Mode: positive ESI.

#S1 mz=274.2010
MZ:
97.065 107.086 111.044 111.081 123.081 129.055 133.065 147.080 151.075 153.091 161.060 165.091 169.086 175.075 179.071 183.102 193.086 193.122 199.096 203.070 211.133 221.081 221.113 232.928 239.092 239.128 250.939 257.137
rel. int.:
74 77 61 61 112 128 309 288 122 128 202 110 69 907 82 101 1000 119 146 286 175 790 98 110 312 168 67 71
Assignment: Composition C14H28NO4+; not identified further. A better scan would help confirm this. Much of the strong signal is not assigned to this ion. RT 271 s.

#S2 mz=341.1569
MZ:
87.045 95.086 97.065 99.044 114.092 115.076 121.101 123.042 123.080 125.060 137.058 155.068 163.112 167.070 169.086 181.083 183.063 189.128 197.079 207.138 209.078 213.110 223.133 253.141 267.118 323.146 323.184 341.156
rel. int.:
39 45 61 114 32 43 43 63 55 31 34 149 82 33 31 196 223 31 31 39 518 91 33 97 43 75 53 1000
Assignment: Fragments: 209.078 C9H14NaO4+, 183.063 C7H12NaO4+, 181.083 C8H14NaO3+. Best ion formula, uncertain: C15H26NaO7+. RT 276 s.

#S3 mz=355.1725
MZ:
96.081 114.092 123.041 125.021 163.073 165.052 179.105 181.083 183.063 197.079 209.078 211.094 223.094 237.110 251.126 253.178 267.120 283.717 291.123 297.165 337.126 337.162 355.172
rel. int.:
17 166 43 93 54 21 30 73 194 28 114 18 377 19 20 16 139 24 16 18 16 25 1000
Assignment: Likely formula C16H28O7 ([M+Na]+, ion C16H28NaO7+). RT 270 s.

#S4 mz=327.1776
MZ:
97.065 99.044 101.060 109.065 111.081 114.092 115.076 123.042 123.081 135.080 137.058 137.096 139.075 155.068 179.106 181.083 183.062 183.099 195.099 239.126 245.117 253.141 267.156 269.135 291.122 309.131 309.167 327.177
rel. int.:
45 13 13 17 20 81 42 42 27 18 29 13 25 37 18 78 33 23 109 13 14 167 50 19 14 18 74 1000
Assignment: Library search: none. No confident formula. Precursor loses C2H4O2 to 267.156. Low-mass fragments fit 135.080 C9H11O+, 115.076 C6H11O2+, 114.092 C6H12NO+, 111.081 C7H11O+, 97.065 C6H9O+. RT 268 s.

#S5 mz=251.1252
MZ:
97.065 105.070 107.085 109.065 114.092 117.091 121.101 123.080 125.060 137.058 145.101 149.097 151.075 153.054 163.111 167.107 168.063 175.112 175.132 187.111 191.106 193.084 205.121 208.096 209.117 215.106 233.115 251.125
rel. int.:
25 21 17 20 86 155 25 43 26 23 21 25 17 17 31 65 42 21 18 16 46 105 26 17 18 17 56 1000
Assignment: Best ion formula, uncertain: C12H20NaO4+. RT 262 s.
Possible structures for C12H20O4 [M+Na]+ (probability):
  diethyl 2-pent-4-enylpropanedioate, C=CCCCC(C(=O)OCC)C(=O)OCC (0.14)
  none of these (0.86)

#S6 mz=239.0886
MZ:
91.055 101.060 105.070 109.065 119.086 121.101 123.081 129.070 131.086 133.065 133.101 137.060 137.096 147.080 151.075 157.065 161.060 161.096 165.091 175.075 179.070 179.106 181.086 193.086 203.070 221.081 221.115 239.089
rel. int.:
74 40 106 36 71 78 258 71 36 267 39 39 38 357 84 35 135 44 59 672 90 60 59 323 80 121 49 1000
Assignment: Composition C10H16NaO5+; not identified further. This ion alone may not settle the call. RT 274 s.

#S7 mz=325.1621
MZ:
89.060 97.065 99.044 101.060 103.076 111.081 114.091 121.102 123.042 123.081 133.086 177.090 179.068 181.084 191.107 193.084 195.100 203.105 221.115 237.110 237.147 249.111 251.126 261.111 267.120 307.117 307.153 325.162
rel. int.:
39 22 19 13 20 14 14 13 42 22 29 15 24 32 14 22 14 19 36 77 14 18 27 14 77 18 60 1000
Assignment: Best ion formula, uncertain: C15H26NaO6+. RT 264 s.

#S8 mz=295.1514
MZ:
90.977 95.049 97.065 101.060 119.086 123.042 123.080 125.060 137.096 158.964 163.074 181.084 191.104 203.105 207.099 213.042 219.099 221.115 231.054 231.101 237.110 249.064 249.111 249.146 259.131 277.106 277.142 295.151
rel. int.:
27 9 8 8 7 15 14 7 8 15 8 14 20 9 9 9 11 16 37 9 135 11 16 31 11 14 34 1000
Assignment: Best ion formula, uncertain: C14H24NaO5+. RT 266 s.

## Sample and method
Source given for the study: environmental samples
Acquired on: Q Exactive
Method: positive mode
Data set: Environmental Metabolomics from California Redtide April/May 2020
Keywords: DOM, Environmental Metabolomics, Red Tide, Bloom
